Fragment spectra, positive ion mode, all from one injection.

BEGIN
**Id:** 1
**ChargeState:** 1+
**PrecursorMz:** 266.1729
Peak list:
    266.173,100 (C13H25NNaO3+ precursor)
    260.104,7
    247.242,27
    183.092,11
    177.164,6 (C13H21+ (H4NNaO3 lost))
    163.148,9 (C12H19+)
    149.133,21 (C11H17+)
    135.117,18 (C10H15+)
    123.117,10 (C9H15+)
    121.102,27 (C9H13+)
    111.117,5 (C8H15+)
    110.105,6
    109.101,30 (C8H13+)
    107.086,12 (C8H11+)
    98.984,30
    97.101,24 (C7H13+)
    95.086,55 (C7H11+)
    93.070,16 (C7H9+)
    83.086,29 (C6H11+)
    81.070,39 (C6H9+)
    73.029,6 (C3H5O2+)
    71.086,11 (C5H11+)
    69.070,47 (C5H9+)
    68.939,5
    68.047,5 (C2H7NNa+)
    67.055,19 (C5H7+)
    57.070,27 (C4H9+)
    55.055,17 (C4H7+)
END
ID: Likely formula C13H25NO3 ([M+Na]+, ion C13H25NNaO3+). Another ion of the same compound would help confirm this. Estimated probability 0.83. RT = 354 s

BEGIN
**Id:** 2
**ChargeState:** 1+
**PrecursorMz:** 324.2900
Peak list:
    324.290,10 (C20H38NO2+ precursor)
    307.263,3
    306.280,3
    283.263,2
    265.253,5 (C18H33O+ (C2H5NO lost))
    247.242,5 (C18H31+ (C2H7NO2 lost))
    177.164,2
    167.144,2
    163.148,3
    153.128,2
    149.133,4
    147.117,2
    139.112,2
    135.117,5 (C10H15+)
    125.097,3
    123.117,3
    121.102,5 (C9H13+)
    111.117,2
    111.081,2
    109.101,6 (C8H13+)
    107.086,3
    97.101,4 (C7H13+)
    97.065,3
    95.086,13 (C7H11+)
    93.070,4
    85.101,4
    83.086,7 (C6H11+)
    81.070,12 (C6H9+)
    79.054,2
    71.086,7 (C5H11+)
    69.070,8 (C5H9+)
    67.055,7 (C5H7+)
    63.064,2
    62.060,100 (C2H8NO+)
    57.070,6 (C4H9+)
    55.055,3
END
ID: A weak lead: NAE 18:2, C20H37NO2, [M+H]+. Estimated probability 0.57. RT = 354 s

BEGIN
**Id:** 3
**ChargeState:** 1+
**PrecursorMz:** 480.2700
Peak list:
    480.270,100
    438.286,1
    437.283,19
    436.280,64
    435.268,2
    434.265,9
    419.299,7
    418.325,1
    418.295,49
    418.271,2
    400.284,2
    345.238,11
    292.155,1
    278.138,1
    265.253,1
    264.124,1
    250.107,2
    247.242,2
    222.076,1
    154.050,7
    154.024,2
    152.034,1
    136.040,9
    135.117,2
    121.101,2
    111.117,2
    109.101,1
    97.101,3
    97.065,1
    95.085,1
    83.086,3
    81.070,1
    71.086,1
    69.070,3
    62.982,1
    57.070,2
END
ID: Precursor loses CO2 to 436.280, CH2O2 to 434.265. Low-mass fragments fit 154.050 C7H8NO3+. No formula scored well. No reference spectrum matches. RT = 356 s

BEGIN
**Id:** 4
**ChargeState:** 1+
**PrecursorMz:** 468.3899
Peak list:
    444.259,1
    360.986,1
    350.979,1
    284.178,7
    283.175,46 (C12H27O7+)
    239.149,3
    195.123,3
    177.112,13
    173.946,1
    155.011,3
    134.090,4
    133.086,60
    108.042,1
    107.071,2
    98.984,2
    97.102,1
    91.890,3
    90.063,4
    89.060,100
    87.044,2
    73.065,1
    71.086,2
    57.070,3
END
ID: Likely formula C24H50O7 ([M+NH4]+, ion C24H54NO7+). Class: Organooxygen compounds. Estimated probability 0.89. RT = 356 s.
Candidates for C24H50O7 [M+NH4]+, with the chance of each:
Hexaethylene glycol monododecyl ether, CCCCCCCCCCCCOCCOCCOCCOCCOCCOCCO (15%)
CCCCCCCCCCC(C)OCCOCCOCCOCCOCCOCCO (in silico) (5%)
CCCCCCCC(CCCC)OCCOCCOCCOCCOCCOCCO (4%)
other (76%)

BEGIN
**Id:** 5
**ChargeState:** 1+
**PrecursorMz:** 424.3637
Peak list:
    357.232,2
    349.923,1
    339.221,1
    321.210,1
    240.153,8
    239.149,70 (C10H23O6+)
    195.123,4
    177.113,8
    151.097,4 (C6H15O4+)
    134.090,3
    133.086,59
    107.070,2
    91.891,2
    91.888,2
    90.063,5
    89.060,100
    87.044,2
    57.070,2
END
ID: [M+NH4]+ of C22H46O6; probably Laureth-5, CCCCCCCCCCCCOCCOCCOCCOCCOCCO or a near isomer. Class: Organooxygen compounds. Estimated probability 0.78. RT = 357 s.
Candidates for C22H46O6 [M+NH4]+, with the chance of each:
Laureth-5, CCCCCCCCCCCCOCCOCCOCCOCCOCCO (49%)
CCCCCCCCCCC(C)OCCOCCOCCOCCOCCO (17%)
CCCCCCCCCC(CC)OCCOCCOCCOCCOCCO (9%)
CCCCCCCC(CCCC)OCCOCCOCCOCCOCCO (4%)
other (21%)

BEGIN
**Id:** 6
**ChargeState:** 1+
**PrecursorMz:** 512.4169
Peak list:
    497.579,6
    441.881,6
    422.970,6
    403.661,6
    392.657,6
    390.817,6
    387.473,6
    348.834,6
    345.238,7
    328.205,7
    327.202,38 (C14H31O8+)
    247.839,6
    218.964,7
    177.113,14 (C8H17O4+)
    170.898,6
    135.117,6 (C10H15+)
    133.086,54 (C6H13O3+)
    126.089,5
    91.890,8
    89.060,100 (C4H9O2+)
    76.077,4
    72.101,4
END
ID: Ion formula probably C26H58NO8+. This spectrum alone may not be enough to confirm it. Estimated probability 0.67. RT = 358 s.
Candidates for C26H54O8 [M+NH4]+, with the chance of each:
Dodecylheptaglycol, CCCCCCCCCCCCOCCOCCOCCOCCOCCOCCOCCO (39%)
other (61%)

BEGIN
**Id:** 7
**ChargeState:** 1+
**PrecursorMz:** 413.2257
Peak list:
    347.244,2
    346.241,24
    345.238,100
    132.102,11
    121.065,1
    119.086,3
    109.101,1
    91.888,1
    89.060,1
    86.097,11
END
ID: Low-mass fragments fit 132.102 C6H14NO2+, 86.097 C5H12N+. No formula scored well. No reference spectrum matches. RT = 358 s

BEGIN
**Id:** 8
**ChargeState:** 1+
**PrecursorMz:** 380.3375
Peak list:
    380.333,2
    357.233,5
    339.220,6
    321.211,4
    319.357,1
    196.127,14
    195.123,100 (C8H19O5+)
    184.861,1
    177.112,9
    157.845,1
    151.097,9 (C6H15O4+)
    140.097,1
    134.090,4
    133.086,47
    107.071,10 (C4H11O3+)
    91.876,1
    90.063,4
    89.060,99
    86.862,1
    85.102,1
    80.948,1
    80.930,1
    71.086,1
    58.063,1
END
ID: Tentatively 3,6,9,12-Tetraoxatetracosan-1-ol, CCCCCCCCCCCCOCCOCCOCCOCCO or a related isomer (C20H42O5, [M+NH4]+). Class: Organooxygen compounds. Estimated probability 0.69. RT = 358 s.
Candidates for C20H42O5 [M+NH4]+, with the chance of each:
3,6,9,12-Tetraoxatetracosan-1-ol, CCCCCCCCCCCCOCCOCCOCCOCCO (69%)
2-[2-[2-(2-dodecan-2-yloxyethoxy)ethoxy]ethoxy]ethanol, CCCCCCCCCCC(C)OCCOCCOCCOCCO (9%)
2-[2-[2-(2-dodecan-3-yloxyethoxy)ethoxy]ethoxy]ethanol, CCCCCCCCCC(CC)OCCOCCOCCOCCO (6%)
other (16%)

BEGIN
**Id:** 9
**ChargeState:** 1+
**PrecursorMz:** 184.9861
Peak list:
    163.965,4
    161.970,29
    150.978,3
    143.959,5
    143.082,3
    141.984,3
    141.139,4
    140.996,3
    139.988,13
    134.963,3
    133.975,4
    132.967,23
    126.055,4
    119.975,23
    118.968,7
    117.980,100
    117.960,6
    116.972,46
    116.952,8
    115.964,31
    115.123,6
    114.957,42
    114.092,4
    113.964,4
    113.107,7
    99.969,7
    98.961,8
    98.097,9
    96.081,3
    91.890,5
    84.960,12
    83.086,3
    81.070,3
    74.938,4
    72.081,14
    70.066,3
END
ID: Reads as inorganic or metal-containing ion. A better scan would help confirm this. Estimated probability 0.78. RT = 359 s

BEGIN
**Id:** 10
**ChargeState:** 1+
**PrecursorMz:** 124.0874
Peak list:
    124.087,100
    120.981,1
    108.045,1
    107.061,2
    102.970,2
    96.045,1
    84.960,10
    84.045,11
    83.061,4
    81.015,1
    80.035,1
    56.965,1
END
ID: Ion formula probably C6H10N3+. This spectrum alone may not be enough to confirm it. RT = 360 s

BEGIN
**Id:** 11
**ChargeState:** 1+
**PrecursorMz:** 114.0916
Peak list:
    114.092,100 (C6H12NO+ precursor)
    100.024,2
    98.097,12
    97.065,7 (C6H9O+ (NH3 lost))
    96.081,31 (C6H10N+ (H2O lost))
    94.885,2
    91.001,2
    90.948,2
    86.084,7
    86.060,5 (C4H8NO+ (C2H4 lost))
    85.076,2
    83.086,3
    82.014,2
    80.035,13
    79.054,6 (C6H7+ (H2O + NH3 lost))
    74.097,11
    74.060,2
    73.076,5
    72.937,4
    72.901,2
    72.081,90 (C4H10N+ (C2H2O lost))
    72.028,8
    71.029,51
    70.065,35 (C4H8N+ (C2H4O lost))
    69.070,4 (C5H9+ (CH3NO lost))
    69.045,2
    68.054,2
    68.050,5 (C4H6N+ (C2H6O lost))
    62.024,3
    60.045,4 (C2H6NO+ (C4H6 lost))
    58.066,19 (C3H8N+ (C3H4O lost))
    57.034,2
    56.050,4 (C3H6N+ (C3H6O lost))
    55.055,13 (C4H7+ (C2H5NO lost))
END
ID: Likely formula C6H11NO ([M+H]+, ion C6H12NO+). Estimated probability 0.86. RT = 361 s.
Candidates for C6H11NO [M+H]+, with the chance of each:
3-iminohexan-2-one, CCCC(=N)C(C)=O (8%)
2-Acetylpyrrolidine, CC(=O)C1CCCN1 (5%)
5-iminohexan-2-one, CC(=N)CCC(C)=O (3%)
other (84%)

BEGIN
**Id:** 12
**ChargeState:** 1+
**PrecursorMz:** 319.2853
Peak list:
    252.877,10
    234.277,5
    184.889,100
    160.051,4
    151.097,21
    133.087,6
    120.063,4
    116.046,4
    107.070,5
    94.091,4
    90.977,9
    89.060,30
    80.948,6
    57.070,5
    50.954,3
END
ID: Ion formula C18H39O4+; adduct and structure open. A better scan would help confirm this. Much of the strong signal is not assigned to this ion. RT = 361 s

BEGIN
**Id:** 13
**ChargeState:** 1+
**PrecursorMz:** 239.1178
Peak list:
    239.118,100 (C15H15N2O+ precursor)
    224.095,4 (C14H12N2O+•)
    211.123,6 (C14H15N2+ (CO lost))
    198.222,4
    198.092,7 (C13H12NO+ (C2H3N lost))
    178.908,3
    167.155,5
    160.076,4 (C10H10NO+ (C5H5N lost))
    159.807,3
    147.068,25 (C9H9NO+•)
    147.063,5
    146.061,30 (C9H8NO+ (C6H7N lost))
    137.979,3
    133.086,7
    123.081,16 (C8H11O+)
    121.101,4
    118.065,6 (C8H8N+)
    109.102,5
    106.891,3
    101.060,4
    100.112,10
    97.101,4
    94.065,5 (C6H8N+)
    91.891,3
    91.888,4
    91.054,3 (C7H7+)
    90.977,12
    89.060,21
    80.050,5 (C5H6N+)
    73.029,3
    69.070,4 (C5H9+)
    55.901,2
END
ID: Ion formula probably C15H15N2O+. This spectrum alone may not be enough to confirm it. Estimated probability 0.80. RT = 364 s

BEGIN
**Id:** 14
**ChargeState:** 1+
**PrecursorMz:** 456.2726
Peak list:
    456.273,100 (C25H39NNaO5+ precursor)
    439.265,3
    438.261,18 (C25H37NNaO4+ (H2O lost))
    393.267,2
    389.216,3
    343.222,4
    321.241,3 (C18H34NaO3+)
    112.899,1
    96.979,1
    91.890,2
    90.977,2
    73.893,1
    62.975,1
    61.050,1
END
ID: Ion formula probably C25H39NNaO5+. A better scan would help confirm this. Estimated probability 0.71. RT = 364 s

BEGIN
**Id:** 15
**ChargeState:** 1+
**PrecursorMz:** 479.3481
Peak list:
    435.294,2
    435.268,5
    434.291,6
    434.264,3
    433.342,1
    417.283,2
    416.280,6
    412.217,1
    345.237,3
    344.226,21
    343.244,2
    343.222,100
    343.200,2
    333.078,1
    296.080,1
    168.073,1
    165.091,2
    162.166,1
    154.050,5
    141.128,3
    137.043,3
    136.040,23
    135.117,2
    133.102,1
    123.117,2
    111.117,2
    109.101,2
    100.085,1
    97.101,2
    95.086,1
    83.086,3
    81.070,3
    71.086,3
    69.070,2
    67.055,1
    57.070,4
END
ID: Ranked ion formulas (unconfirmed): C27H47N2O5+, score 0.90. The first would be C27H46N2O5 as [M+H]+. Under C27H47N2O5+: main product ions: 434.291 C25H40NO5+, 416.280 C25H38NO4+, 343.222 C17H31N2O5+, 154.050 C7H8NO3+, 136.040 C7H6NO2+. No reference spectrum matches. RT = 364 s

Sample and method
Organism or sample type: Homo sapiens
Acquired on: Q Exactive
Preparation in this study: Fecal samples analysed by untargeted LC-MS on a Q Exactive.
Clinical group: inflammatory bowel disease
Material: feces
Study: IBD Stool Samples Metabolomics
